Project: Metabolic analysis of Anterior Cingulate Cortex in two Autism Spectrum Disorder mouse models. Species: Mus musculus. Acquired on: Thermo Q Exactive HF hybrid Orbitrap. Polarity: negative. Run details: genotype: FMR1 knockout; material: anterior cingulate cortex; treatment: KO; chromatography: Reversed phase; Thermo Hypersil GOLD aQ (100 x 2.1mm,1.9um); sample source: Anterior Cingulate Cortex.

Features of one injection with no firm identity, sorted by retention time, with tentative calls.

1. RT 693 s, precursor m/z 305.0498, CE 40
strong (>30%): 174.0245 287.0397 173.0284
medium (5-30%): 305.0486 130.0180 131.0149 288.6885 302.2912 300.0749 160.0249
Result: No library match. Tentative formulas, best first: C14H11FN2O3P- (68% of fragment height); C15H11ClFN2O2- (68% of fragment height). Losses from the precursor: H2O to 287.0397.

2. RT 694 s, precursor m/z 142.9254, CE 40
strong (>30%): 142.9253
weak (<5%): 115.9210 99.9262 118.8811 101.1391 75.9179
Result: Ion formula probably C3BrN2-. A better scan would help confirm this.

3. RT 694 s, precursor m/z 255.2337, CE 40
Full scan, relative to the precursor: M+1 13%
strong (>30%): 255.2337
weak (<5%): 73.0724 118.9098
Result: Ion formula probably C16H31O2-. A better scan would help confirm this.

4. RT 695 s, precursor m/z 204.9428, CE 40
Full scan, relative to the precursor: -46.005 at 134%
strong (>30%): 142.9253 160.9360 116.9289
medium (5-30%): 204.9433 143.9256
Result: Reads as inorganic or metal-containing ion.

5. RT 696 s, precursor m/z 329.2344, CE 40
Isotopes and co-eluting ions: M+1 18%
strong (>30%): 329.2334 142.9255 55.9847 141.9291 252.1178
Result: Ion formula probably C18H33O5-. Some main peaks are unassigned, so the spectrum may be mixed.

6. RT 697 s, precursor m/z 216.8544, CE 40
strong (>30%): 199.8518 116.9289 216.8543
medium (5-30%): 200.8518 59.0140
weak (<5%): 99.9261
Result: Reads as inorganic or metal-containing ion.

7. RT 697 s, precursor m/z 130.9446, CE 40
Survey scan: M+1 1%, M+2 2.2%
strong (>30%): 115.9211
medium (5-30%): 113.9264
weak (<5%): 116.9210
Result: Reads as inorganic or metal-containing ion.

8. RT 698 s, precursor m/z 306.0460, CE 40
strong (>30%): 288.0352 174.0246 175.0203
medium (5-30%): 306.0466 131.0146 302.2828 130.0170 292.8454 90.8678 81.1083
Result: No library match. Tentative formulas, best first: C16H14Cl2NO- (60% of fragment height). Losses from the precursor: H2O to 288.0352.

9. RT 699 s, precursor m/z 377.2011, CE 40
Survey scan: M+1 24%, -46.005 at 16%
strong (>30%): 80.9655 [HO3S-] 295.2284 [C18H31O3- (H2O3S lost)] 302.2952 377.1963
medium (5-30%): 142.9244
Result: Ion formula probably C18H33O6S-.

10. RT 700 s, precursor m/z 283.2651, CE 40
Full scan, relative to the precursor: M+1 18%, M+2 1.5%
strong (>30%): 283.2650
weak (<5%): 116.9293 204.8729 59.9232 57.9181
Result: Composition C18H35O2-; not identified further.

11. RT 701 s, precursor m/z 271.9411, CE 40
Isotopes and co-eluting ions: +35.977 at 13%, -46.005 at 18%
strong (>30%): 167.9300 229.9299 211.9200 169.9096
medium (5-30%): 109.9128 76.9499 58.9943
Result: Reads as inorganic or metal-containing ion.

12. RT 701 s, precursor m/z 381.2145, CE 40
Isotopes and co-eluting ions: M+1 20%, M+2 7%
strong (>30%): 59.0140 [C2H3O2-]
medium (5-30%): 321.1924 [C15H29O7- (C2H4O2 lost)]
weak (<5%): 88.0210 98.1026
Result: Ion formula probably C17H33O9-. A better scan would help confirm this.

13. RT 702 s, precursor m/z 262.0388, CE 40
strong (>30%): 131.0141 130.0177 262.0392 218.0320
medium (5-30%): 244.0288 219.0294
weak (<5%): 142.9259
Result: Reads as metal adduct ion.

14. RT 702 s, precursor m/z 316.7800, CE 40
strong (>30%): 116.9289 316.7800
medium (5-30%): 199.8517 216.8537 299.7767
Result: Reads as inorganic or metal-containing ion.

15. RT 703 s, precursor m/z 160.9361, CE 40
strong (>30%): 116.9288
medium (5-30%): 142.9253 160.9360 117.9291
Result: Reads as inorganic or metal-containing ion.

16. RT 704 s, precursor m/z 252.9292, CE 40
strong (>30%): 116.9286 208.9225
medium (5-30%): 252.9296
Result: Reads as inorganic or metal-containing ion. A better scan would help confirm this. The spectrum may be mixed.

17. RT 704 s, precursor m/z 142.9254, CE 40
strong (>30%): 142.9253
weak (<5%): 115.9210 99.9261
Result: Ion formula probably C3BrN2-.

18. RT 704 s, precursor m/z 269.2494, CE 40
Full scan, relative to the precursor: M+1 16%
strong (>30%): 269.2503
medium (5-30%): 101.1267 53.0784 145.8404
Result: Composition C17H33O2-; not identified further.

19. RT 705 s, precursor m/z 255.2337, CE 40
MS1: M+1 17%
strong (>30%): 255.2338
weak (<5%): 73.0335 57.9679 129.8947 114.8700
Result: Ion formula probably C16H31O2-.

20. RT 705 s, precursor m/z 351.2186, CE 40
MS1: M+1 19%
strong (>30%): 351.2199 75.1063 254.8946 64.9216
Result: Composition C20H31O5-; not identified further. Some main peaks are unassigned, so the spectrum may be mixed.

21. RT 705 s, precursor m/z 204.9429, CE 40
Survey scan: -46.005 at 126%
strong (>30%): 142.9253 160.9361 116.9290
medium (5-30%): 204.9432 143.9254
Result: Reads as inorganic or metal-containing ion.

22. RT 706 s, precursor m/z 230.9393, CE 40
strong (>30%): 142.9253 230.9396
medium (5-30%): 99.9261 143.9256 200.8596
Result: Reads as inorganic or metal-containing ion.

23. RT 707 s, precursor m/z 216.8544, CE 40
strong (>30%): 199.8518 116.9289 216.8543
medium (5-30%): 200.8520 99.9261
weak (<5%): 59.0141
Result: Reads as inorganic or metal-containing ion.

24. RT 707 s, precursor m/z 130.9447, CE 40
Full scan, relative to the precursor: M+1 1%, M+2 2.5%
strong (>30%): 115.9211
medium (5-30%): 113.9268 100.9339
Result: Reads as inorganic or metal-containing ion.

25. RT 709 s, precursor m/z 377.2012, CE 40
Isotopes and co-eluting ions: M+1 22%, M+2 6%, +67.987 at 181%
strong (>30%): 80.9655 [HO3S-] 295.2287 [C18H31O3- (H2O3S lost)] 377.1989 [C18H33O6S- precursor]
medium (5-30%): 184.0385 [C8H8O5-•] 69.0826
Result: Ion formula probably C18H33O6S-.

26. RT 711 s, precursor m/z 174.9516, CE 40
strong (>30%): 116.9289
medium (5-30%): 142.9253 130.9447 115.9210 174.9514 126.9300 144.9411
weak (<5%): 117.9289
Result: Reads as inorganic or metal-containing ion.

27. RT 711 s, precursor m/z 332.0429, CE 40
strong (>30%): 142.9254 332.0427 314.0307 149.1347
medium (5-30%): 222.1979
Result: Reads as inorganic or metal-containing ion. A better scan would help confirm this.

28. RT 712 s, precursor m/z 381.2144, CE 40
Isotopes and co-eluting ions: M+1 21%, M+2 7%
strong (>30%): 59.0141 [C2H3O2-]
medium (5-30%): 321.1915
weak (<5%): 352.9861 149.1267 70.8881 195.1775 251.8112 228.0518
Result: Ion formula probably C17H33O9-. A better scan would help confirm this.

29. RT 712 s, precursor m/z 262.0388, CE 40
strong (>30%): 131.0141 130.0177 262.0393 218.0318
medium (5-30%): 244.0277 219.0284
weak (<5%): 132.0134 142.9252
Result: Reads as metal adduct ion.

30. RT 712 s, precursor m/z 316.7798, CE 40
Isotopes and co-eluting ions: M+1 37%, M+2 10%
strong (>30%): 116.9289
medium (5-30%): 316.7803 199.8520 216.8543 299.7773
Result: Reads as inorganic or metal-containing ion.
